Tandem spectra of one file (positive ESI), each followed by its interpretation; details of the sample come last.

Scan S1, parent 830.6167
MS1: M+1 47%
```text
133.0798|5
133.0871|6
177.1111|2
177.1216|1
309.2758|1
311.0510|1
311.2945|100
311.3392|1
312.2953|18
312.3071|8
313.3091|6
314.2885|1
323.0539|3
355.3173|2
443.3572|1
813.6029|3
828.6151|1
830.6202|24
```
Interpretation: [M+NH4]+ of C42H84O14; a weak lead is CCCCCCCCCCCCCCCCCC(=O)OCCOCCOCCOCCOCCOCCOCCOCCOCCOCCOCCOCCO or something close to it. Likely class: Fatty Acyls. Retention 164 s. CE 20.
Chance of each structure for C42H84O14 [M+NH4]+: CCCCCCCCCCCCCCCCCC(=O)OCCOCCOCCOCCOCCOCCOCCOCCOCCOCCOCCOCCO: 70%; none of these: 30%
Peaks: m/z 313.3091 C20H41O2+; m/z 311.2945 C20H39O2+; m/z 133.0871 C6H13O3+

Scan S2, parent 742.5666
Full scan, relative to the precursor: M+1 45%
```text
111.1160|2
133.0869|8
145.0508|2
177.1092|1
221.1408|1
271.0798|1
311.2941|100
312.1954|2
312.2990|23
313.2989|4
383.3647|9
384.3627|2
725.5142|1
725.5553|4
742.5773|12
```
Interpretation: [M+NH4]+ of C38H76O12; a weak lead is CCCCCCCCCCCCCCCCCC(=O)OCCOCCOCCOCCOCCOCCOCCOCCOCCOCCO or something close to it. Retention 167 s. CE 20.
Chance of each structure for C38H76O12 [M+NH4]+: CCCCCCCCCCCCCCCCCC(=O)OCCOCCOCCOCCOCCOCCOCCOCCOCCOCCO: 68%; none of these: 32%
Peaks: m/z 383.3647 C28H47+; m/z 311.2941 C20H39O2+; m/z 133.0869 C6H13O3+

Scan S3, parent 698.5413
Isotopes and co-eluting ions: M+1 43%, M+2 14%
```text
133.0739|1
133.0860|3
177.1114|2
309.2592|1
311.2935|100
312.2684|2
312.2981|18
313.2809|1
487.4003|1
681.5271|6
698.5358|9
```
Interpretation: [M+NH4]+ of C36H72O11; a weak lead is CCCCCCCCCCCCCCCCCC(=O)OCCOCCOCCOCCOCCOCCOCCOCCOCCO or something close to it. Retention 169 s. CE 20.
Chance of each structure for C36H72O11 [M+NH4]+: CCCCCCCCCCCCCCCCCC(=O)OCCOCCOCCOCCOCCOCCOCCOCCOCCO: 70%; none of these: 30%
Peaks: m/z 698.5358 precursor; m/z 311.2935 C20H39O2+

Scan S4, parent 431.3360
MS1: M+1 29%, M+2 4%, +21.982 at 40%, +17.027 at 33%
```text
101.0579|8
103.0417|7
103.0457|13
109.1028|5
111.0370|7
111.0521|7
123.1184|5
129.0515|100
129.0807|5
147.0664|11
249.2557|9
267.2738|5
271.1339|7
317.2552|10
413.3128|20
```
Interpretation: Best ion formula, uncertain: C24H47O6+. Some main peaks are unassigned, so the spectrum may be mixed. Retention 169 s. CE 20.

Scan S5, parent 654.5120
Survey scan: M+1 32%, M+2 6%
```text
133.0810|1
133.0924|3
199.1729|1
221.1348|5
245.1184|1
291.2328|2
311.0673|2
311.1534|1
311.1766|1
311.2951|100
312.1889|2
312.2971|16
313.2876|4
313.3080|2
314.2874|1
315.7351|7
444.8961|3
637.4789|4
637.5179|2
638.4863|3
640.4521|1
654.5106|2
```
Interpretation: [M+NH4]+ of C34H68O10; probably CCCCCCCCCCCCCCCCCC(=O)OCCOCCOCCOCCOCCOCCOCCOCCO or a near isomer. Retention 172 s. CE 20.
Chance of each structure for C34H68O10 [M+NH4]+: CCCCCCCCCCCCCCCCCC(=O)OCCOCCOCCOCCOCCOCCOCCOCCO: 71%; none of these: 29%
Peaks: m/z 654.5106 precursor; m/z 311.2951 C20H39O2+

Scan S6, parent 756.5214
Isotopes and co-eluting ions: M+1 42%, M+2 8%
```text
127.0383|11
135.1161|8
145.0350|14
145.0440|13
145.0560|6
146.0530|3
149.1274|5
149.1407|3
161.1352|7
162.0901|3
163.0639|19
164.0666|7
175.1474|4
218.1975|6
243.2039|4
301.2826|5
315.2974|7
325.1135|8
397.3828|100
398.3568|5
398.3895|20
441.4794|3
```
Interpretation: Likely formula C41H70O11 ([M+NH4]+, ion C41H74NO11+). Retention 176 s. CE 20.
Peaks: m/z 398.3895 C29H50+•; m/z 397.3828 C29H49+; m/z 325.1135 C12H21O10+; m/z 163.0639 C9H9NO2+•; m/z 135.1161 C10H15+; m/z 127.0383 C6H7O3+

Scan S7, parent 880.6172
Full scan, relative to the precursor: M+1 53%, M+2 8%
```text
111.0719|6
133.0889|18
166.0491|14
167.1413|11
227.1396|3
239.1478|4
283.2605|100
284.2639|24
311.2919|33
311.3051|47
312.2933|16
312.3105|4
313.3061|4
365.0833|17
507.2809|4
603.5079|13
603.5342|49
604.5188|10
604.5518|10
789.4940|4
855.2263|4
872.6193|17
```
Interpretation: Likely multiply charged ion. This ion alone may not settle the call. Retention 243 s. CE 20.

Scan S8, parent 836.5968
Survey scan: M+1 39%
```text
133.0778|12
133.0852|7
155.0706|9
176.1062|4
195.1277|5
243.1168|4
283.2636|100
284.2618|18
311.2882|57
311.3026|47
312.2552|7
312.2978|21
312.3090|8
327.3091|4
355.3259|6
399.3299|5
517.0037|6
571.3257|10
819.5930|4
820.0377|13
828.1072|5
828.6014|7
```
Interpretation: Likely multiply charged ion. This ion alone may not settle the call. Retention 246 s. CE 20.

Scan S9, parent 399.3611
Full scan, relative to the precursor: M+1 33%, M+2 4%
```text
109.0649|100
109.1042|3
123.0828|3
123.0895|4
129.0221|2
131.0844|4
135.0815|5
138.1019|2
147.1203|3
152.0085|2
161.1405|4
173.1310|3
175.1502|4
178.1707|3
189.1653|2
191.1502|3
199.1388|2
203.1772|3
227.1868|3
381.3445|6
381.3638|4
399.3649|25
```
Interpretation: Best ion formula, uncertain: C28H47O+. This scan alone may not settle the call. Retention 246 s. CE 20.
Chance of each structure for C28H46O [M+H]+: CCC(C)CCCC(C)C1CCC2C3CCC4=CC(=O)CCC4(C)C3CCC12C: 10%; Dihydrotachysterol, CC1CCC(O)CC1=CC=C1CCCC2(C)C1CCC2C(C)C=CC(C)C(C)C: 5%; CC(C)CCCC(C)C1CCC2C3C(C)CC4=CC(=O)CCC4(C)C3CCC12C: 4%; campest-4-en-3-one, CC(C)C(C)CCC(C)C1CCC2C3CCC4=CC(=O)CCC4(C)C3CCC12C: 4%; CCC(CCCC1CCC2C3CCC4=CC(=O)CCC4(C)C3CCC12C)C(C)C: 3%; none of these: 74%
Peaks: m/z 399.3649 precursor; m/z 135.0815 C9H11O+; m/z 131.0844 C10H11+; m/z 109.0649 C7H9O+

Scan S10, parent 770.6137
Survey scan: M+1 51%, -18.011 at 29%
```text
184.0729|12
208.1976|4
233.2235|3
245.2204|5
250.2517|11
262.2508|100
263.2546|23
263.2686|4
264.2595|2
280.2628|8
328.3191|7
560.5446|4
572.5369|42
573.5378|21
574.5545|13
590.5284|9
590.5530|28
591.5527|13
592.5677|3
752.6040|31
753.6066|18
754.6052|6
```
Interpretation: The ion is C44H84NO9+. Retention 271 s. CE 20.
Peaks: m/z 753.6066 C44H83NO8+•; m/z 752.6040 C44H82NO8+ loss of H2O; m/z 591.5527 C42H71O+; m/z 590.5530 C38H72NO3+; m/z 590.5284 C41H68NO+; m/z 574.5545 C38H72NO2+; m/z 328.3191 C20H42NO2+; m/z 280.2628 C18H34NO+; m/z 250.2517 C17H32N+; m/z 184.0729 C9H12O4+•

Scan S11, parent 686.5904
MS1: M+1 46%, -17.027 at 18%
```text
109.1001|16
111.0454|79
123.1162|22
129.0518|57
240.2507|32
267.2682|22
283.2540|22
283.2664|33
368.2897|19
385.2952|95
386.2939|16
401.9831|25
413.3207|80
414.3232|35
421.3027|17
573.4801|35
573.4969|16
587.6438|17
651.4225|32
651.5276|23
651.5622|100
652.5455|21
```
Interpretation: Best ion formula, uncertain: C40H80NO7+. Retention 322 s. CE 20.

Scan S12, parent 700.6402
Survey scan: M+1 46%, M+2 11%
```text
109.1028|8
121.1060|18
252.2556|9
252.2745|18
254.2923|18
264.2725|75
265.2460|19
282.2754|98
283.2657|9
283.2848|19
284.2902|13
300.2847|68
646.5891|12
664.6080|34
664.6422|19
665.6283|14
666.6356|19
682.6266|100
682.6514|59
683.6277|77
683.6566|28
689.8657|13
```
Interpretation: The ion is C42H86NO6+. Some main peaks are unassigned, so the spectrum may be mixed. Retention 327 s. CE 20.

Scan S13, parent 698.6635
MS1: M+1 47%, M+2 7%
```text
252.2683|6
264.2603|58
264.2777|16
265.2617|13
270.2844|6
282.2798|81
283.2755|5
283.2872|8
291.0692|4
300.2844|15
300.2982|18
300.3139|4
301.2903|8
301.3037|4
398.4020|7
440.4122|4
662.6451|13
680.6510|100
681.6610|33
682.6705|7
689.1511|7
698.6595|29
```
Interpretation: A weak lead: Cer 43:0;O4, C43H87NO5, [M+H]+. Retention 368 s. CE 20.
Peaks: m/z 698.6595 precursor; m/z 680.6510 C43H86NO4+ loss of H2O; m/z 662.6451 C43H84NO3+ loss of 2 H2O; m/z 440.4122 C27H54NO3+; m/z 398.4020 C25H52NO2+; m/z 301.2903 C22H37+; m/z 282.2798 C18H36NO+; m/z 252.2683 C17H34N+

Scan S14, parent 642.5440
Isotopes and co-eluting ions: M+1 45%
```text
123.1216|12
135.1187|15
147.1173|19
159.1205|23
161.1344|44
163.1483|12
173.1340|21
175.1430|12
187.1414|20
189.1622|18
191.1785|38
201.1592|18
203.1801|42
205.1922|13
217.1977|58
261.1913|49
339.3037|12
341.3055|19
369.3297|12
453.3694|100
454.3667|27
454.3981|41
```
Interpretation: Best ion formula, uncertain: C41H72NO4+. Retention 378 s. CE 20.

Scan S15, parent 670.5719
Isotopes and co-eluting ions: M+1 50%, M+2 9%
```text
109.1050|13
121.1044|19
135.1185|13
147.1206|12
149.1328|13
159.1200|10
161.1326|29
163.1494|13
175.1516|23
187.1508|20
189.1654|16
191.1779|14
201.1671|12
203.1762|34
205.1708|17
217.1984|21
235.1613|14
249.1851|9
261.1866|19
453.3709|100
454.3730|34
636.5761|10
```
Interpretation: Best ion formula, uncertain: C43H76NO4+. This scan alone may not settle the call. Some main peaks are unassigned, so the spectrum may be mixed. Retention 410 s. CE 20.

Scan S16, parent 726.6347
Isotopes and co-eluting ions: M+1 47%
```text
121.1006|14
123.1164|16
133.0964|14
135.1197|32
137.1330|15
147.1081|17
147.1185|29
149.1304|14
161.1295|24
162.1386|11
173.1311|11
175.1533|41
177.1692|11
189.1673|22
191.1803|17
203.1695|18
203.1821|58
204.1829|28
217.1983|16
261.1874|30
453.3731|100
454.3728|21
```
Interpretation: Best ion formula, uncertain: C47H84NO4+. Some main peaks are unassigned, so the spectrum may be mixed. Retention 473 s. CE 20.

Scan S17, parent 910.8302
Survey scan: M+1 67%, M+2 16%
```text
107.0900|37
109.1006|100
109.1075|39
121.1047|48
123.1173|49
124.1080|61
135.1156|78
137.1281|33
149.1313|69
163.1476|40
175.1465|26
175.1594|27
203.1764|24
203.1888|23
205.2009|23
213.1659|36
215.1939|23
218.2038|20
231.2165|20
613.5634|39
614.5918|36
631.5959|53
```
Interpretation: Fragments with one fitting formula: 163.1476 C12H19+, 123.1173 C9H15+, 109.1006 C8H13+. No confident formula. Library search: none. Retention 606 s. CE 20.

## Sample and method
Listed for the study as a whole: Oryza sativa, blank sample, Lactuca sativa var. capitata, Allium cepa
Mass spectrometer: Waters Xevo G2 Q-Tof
Sample metadata: organism: Ananas comosus; tissue: pericarp
Project: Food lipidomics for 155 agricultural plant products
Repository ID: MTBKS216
